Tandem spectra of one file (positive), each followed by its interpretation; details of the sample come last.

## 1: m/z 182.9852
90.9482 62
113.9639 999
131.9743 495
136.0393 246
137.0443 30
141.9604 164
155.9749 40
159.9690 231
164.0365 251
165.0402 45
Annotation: Reads as inorganic or metal-containing ion. Estimated probability 0.80. Retention time: 0.8 min.

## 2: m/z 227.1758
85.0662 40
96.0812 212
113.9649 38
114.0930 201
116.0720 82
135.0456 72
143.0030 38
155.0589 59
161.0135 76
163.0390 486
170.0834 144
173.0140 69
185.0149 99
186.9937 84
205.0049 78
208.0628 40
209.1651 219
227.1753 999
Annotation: Best ion formula, uncertain: C12H23N2O2+. Retention time: 0.8 min.

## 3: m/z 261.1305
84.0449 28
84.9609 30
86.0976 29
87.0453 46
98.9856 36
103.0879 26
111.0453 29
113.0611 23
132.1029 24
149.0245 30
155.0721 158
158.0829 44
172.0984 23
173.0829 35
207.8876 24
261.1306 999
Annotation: Unknown. Retention time: 0.8 min.

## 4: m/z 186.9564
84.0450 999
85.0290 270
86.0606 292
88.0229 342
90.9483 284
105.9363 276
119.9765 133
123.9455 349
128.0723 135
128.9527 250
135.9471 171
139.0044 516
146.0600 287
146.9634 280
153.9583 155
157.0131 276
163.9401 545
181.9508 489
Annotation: Reads as inorganic or metal-containing ion. Estimated probability 0.80. Retention time: 0.9 min.

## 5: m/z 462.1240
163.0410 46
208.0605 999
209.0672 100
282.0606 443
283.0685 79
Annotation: Best ion formula, uncertain: C18H24NO13+. Estimated probability 0.57. Retention time: 0.9 min.
Annotated peaks: 208.0605 C10H10NO4+ | 282.0606 C12H12NO7+

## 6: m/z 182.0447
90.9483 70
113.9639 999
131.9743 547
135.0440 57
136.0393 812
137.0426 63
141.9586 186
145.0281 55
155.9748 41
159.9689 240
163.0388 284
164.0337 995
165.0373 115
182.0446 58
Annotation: The ion is C8H8NO4+. A better scan would help confirm this. Some main peaks are unassigned, so the spectrum may be mixed. Retention time: 0.9 min.

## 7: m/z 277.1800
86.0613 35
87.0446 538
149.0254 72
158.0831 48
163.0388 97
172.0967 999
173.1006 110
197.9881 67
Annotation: Best ion formula, uncertain: C17H25O3+. The call may need more than this one scan. Some main peaks are unassigned, so the spectrum may be mixed. Retention time: 0.9 min.

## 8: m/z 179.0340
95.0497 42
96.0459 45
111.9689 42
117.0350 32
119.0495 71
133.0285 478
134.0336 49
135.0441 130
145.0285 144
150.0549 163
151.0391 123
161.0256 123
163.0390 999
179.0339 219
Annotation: C9H7O4+; most likely C9H6O4 as [M+H]+. No structure assigned. Retention time: 1.0 min.

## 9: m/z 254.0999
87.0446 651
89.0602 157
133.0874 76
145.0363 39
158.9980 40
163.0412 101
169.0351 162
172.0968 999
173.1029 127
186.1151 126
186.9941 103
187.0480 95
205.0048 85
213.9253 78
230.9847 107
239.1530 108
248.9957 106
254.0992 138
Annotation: C10H17NNaO5+; most likely C10H17NO5 as [M+Na]+. No structure assigned. Estimated probability 0.75. Retention time: 1.0 min.
Candidates for C10H17NO5 [M+Na]+, with the chance of each: 2-[acetyl(2-acetyloxyethyl)amino]ethyl acetate, CC(=O)OCCN(CCOC(C)=O)C(C)=O: 45% | something else: 55%
Annotated peaks: 87.0446 C4H7O2+ | 89.0602 C4H9O2+ | 172.0968 C8H14NO3+ (C2H3NaO2 lost) | 254.0992 C10H17NNaO5+ (precursor)

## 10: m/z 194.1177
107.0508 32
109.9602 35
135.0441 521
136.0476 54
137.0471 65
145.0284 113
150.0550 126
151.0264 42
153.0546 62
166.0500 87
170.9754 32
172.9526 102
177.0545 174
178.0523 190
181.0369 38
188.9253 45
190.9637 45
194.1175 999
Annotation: Best ion formula, uncertain: C11H16NO2+. Retention time: 1.0 min.

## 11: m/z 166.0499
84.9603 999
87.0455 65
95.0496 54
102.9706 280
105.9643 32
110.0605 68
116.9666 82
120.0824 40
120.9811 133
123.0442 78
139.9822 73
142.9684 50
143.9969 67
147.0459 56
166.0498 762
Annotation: Reads as calcium adduct ion (CaC2H12N3O3+). Estimated probability 0.59. Retention time: 1.0 min.

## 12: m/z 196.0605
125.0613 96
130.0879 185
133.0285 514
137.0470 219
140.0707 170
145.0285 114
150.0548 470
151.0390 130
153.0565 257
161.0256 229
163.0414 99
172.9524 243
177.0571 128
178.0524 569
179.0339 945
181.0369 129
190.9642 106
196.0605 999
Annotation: C9H10NO4+; most likely C9H9NO4 as [M+H]+. No structure assigned. Estimated probability 0.89. Retention time: 1.0 min.
Annotated peaks: 133.0285 C8H5O2+ (CH5NO2 lost) | 137.0470 C7H7NO2+• | 140.0707 C7H10NO2+ (C2O2 lost) | 150.0548 C8H8NO2+ (CH2O2 lost) | 151.0390 C8H7O3+ (CH3NO lost) | 179.0339 C9H7O4+ (NH3 lost) | 196.0605 C9H10NO4+ (precursor)

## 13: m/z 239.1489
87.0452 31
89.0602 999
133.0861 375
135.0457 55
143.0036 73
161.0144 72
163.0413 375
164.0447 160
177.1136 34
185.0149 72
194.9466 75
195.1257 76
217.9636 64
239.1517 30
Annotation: Tentatively pentaethylene glycol, OCCOCCOCCOCCOCCO or a related isomer (C10H22O6, [M+H]+). Estimated probability 0.58. Retention time: 1.1 min.
Candidates for C10H22O6 [M+H]+, with the chance of each: pentaethylene glycol, OCCOCCOCCOCCOCCO: 43% | something else: 57%
Annotated peaks: 89.0602 C4H9O2+ | 133.0861 C6H13O3+ | 239.1517 C10H23O6+ (precursor)

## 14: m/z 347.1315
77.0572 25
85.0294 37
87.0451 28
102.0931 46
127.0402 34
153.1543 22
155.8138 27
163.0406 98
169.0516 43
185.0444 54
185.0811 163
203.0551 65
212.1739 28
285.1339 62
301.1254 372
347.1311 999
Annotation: C13H24NaO9+; most likely C13H24O9 as [M+Na]+. No structure assigned. Estimated probability 0.86. Retention time: 1.1 min.
Annotated peaks: 85.0294 C4H5O2+ | 87.0451 C4H7O2+ | 127.0402 C6H7O3+ | 185.0444 C8H9O5+ | 185.0811 C9H13O4+ | 203.0551 C8H11O6+ | 301.1254 C12H22NaO7+ (CH2O2 lost) | 347.1311 C13H24NaO9+ (precursor)

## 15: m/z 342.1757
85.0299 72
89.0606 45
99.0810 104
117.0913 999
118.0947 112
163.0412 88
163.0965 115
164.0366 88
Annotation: C13H28NO9+; most likely C13H24O9 as [M+NH4]+. No structure assigned. Likely class: Fatty Acyls. A better scan would help confirm this. Estimated probability 0.89. Retention time: 1.1 min.
Annotated peaks: 89.0606 C4H9O2+ | 99.0810 C6H11O+ | 117.0913 C6H13O2+ | 163.0965 C7H15O4+

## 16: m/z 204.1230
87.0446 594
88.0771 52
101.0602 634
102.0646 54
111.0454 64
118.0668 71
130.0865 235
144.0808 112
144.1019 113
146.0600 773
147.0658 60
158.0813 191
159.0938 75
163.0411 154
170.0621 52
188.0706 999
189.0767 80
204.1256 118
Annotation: Best ion formula, uncertain: C9H18NO4+. Some main peaks are unassigned, so the spectrum may be mixed. Retention time: 1.1 min.

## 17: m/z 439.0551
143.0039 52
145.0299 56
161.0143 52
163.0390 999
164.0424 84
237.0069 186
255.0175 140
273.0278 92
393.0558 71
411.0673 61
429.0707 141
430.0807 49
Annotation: Reads as calcium adduct ion (CaC17H19O11+). Estimated probability 0.75. Retention time: 1.2 min.

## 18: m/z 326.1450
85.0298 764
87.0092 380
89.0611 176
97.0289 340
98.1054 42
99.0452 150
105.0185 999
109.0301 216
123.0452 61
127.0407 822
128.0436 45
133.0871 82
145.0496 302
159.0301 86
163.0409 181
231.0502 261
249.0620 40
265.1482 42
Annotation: The ion is C12H24NO9+. A better scan would help confirm this. Retention time: 1.2 min.

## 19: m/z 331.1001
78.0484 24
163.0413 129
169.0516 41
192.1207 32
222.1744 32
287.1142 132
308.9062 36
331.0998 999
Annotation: The ion is C12H20NaO9+. A better scan would help confirm this. Retention time: 1.2 min.

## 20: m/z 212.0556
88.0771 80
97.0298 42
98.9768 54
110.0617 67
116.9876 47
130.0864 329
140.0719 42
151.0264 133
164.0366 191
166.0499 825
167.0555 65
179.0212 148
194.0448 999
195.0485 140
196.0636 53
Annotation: Tentatively DIMBOA, COc1ccc2c(c1)OC(O)C(=O)N2O (C9H9NO5, [M+H]+). A better scan would help confirm this. Estimated probability 0.52. Retention time: 1.2 min.
Candidates for C9H9NO5 [M+H]+, with the chance of each: DIMBOA, COc1ccc2c(c1)OC(O)C(=O)N2O: 52% | N-hydroxy-N-(2-hydroxy-4-methoxyphenyl)-2-oxoacetamide, COc1ccc(N(O)C(=O)C=O)c(O)c1: 4% | something else: 44%
Annotated peaks: 140.0719 C7H10NO2+ (C2O3 lost) | 151.0264 C7H5NO3+• | 166.0499 C8H8NO3+ (CH2O2 lost) | 179.0212 C8H5NO4+• | 194.0448 C9H8NO4+ (H2O lost)

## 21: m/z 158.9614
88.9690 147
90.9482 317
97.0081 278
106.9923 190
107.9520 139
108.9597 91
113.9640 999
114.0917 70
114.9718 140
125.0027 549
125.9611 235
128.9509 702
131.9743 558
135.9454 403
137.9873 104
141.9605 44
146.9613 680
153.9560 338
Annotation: Reads as inorganic or metal-containing ion. Estimated probability 0.80. Retention time: 1.2 min.

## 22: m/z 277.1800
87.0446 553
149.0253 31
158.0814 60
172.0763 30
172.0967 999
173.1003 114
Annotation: Best ion formula, uncertain: C17H25O3+. A better scan would help confirm this. Some main peaks are unassigned, so the spectrum may be mixed. Retention time: 1.4 min.

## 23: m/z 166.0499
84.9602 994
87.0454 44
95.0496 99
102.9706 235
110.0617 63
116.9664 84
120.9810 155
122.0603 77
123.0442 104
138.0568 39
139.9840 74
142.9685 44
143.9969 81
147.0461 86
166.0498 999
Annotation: Reads as calcium adduct ion (CaC2H12N3O3+). Estimated probability 0.59. Retention time: 1.4 min.

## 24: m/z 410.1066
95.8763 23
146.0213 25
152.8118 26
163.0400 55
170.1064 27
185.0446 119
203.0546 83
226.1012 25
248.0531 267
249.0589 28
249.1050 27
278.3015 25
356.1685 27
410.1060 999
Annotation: Best ion formula, uncertain: C16H21NNaO10+. Possibly formed in the source. Estimated probability 0.66. Retention time: 1.5 min.
Annotated peaks: 146.0213 C6H5NNaO2+ | 163.0400 C9H7O3+ | 185.0446 C8H9O5+ | 203.0546 C8H11O6+ | 248.0531 C10H11NNaO5+ | 410.1060 C16H21NNaO10+ (precursor)

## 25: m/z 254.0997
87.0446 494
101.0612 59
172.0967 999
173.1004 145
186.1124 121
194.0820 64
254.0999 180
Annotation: Tentatively 2-[acetyl(2-acetyloxyethyl)amino]ethyl acetate, CC(=O)OCCN(CCOC(C)=O)C(C)=O (C10H17NO5, [M+Na]+). Likely class: Carboxylic acids and derivatives. Estimated probability 0.64. Retention time: 1.5 min.
Candidates for C10H17NO5 [M+Na]+, with the chance of each: 2-[acetyl(2-acetyloxyethyl)amino]ethyl acetate, CC(=O)OCCN(CCOC(C)=O)C(C)=O: 64% | something else: 36%
Annotated peaks: 87.0446 C4H7O2+ | 172.0967 C8H14NO3+ (C2H3NaO2 lost) | 186.1124 C9H16NO3+ (CHNaO2 lost) | 194.0820 C10H12NO3+ (H5NaO2 lost) | 254.0999 C10H17NNaO5+ (precursor)

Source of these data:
Organism or sample type: Zea mays
Instrument: Q-Exactive
Health: infected
Method: Q-Exactive LC-MS/MS
Project: 3D-Maize I
Keywords: Maize, Metabolomics, LC-MS/MS
